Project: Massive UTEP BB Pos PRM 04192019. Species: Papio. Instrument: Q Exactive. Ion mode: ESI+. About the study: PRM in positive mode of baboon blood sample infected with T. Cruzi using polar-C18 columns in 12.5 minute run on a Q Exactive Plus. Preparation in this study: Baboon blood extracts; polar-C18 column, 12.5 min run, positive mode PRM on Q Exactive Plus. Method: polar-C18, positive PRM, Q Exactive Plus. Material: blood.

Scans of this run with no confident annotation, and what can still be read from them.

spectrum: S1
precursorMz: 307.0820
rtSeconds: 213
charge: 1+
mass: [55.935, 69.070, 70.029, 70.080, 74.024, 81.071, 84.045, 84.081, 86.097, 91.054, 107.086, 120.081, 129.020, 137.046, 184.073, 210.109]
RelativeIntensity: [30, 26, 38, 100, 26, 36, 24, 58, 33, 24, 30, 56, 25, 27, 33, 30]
By mass alone: 107.086 C8H11+, 91.054 C7H7+, 86.097 C5H12N+, 84.081 C5H10N+, 84.045 C4H6NO+, 81.071 C6H9+, 74.024 C2H4NO2+, 70.029 C3H4NO+, 69.070 C5H9+.

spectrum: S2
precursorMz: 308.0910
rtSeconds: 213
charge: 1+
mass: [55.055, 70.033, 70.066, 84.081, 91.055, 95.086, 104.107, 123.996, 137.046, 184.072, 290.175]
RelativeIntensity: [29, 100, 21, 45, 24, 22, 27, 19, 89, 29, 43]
Best ion formula, uncertain: C17H11N5Na+. This scan alone may not settle the call.

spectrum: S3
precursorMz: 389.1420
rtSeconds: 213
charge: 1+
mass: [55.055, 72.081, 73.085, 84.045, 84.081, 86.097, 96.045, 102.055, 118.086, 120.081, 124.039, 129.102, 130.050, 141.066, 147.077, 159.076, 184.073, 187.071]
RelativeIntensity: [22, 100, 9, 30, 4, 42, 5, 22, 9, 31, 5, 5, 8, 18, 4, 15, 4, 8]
By mass alone: 118.086 C5H12NO2+, 102.055 C4H8NO2+, 86.097 C5H12N+, 84.045 C4H6NO+, 72.081 C4H10N+, 55.055 C4H7+.

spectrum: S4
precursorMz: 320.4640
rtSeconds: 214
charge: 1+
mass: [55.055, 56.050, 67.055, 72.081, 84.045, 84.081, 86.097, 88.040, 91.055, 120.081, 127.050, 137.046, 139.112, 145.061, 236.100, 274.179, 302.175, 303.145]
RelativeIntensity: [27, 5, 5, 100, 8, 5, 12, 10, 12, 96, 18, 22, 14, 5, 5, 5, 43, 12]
By mass alone: 91.055 C7H7+, 88.040 C3H6NO2+, 86.097 C5H12N+, 84.081 C5H10N+, 84.045 C4H6NO+, 72.081 C4H10N+, 67.055 C5H7+, 56.050 C3H6N+, 55.055 C4H7+.

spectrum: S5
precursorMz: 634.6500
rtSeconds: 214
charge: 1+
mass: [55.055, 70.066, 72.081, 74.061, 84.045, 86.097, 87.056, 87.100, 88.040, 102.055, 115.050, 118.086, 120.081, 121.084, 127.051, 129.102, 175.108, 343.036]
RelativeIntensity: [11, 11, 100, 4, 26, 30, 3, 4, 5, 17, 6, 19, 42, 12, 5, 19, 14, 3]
By mass alone: 118.086 C5H12NO2+, 102.055 C4H8NO2+, 86.097 C5H12N+, 84.045 C4H6NO+, 72.081 C4H10N+, 70.066 C4H8N+, 55.055 C4H7+. Ranked ion formulas (unconfirmed): C42H84NO2+ (67% of fragment height).

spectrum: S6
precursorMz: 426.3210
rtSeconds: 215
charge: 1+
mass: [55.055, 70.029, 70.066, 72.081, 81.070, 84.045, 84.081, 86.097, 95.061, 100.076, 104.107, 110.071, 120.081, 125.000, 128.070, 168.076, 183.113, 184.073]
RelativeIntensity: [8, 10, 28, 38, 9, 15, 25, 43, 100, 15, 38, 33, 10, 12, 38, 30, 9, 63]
By mass alone: 104.107 C5H14NO+, 95.061 C5H7N2+, 86.097 C5H12N+, 84.081 C5H10N+, 84.045 C4H6NO+, 81.070 C6H9+, 72.081 C4H10N+, 70.066 C4H8N+, 70.029 C3H4NO+, 55.055 C4H7+.

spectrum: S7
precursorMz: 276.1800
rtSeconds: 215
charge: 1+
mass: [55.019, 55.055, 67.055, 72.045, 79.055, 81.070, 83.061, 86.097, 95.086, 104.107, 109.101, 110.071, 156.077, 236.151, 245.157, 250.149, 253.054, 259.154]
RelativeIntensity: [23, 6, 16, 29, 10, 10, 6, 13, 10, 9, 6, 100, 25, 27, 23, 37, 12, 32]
ann: ["C3H3O+", "C4H7+", "C5H7+", "C3H6NO+", "C6H7+", "C6H9+", null, "C5H12N+", "C7H11+", "C5H14NO+", "C8H13+", null, null, "C10H22NO5+", null, null, null, "C13H23O5+"]
Ion C13H26NO5+, likely [M+H]+ of C13H25NO5; structure open. This scan alone may not settle the call.

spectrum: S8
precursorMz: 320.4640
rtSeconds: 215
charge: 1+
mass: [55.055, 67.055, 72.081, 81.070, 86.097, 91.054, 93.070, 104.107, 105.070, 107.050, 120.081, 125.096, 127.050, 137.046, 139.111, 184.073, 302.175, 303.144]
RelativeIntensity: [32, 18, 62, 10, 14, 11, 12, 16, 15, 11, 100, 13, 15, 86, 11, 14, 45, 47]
By mass alone: 105.070 C8H9+, 104.107 C5H14NO+, 93.070 C7H9+, 91.054 C7H7+, 86.097 C5H12N+, 81.070 C6H9+, 72.081 C4H10N+, 67.055 C5H7+, 55.055 C4H7+.
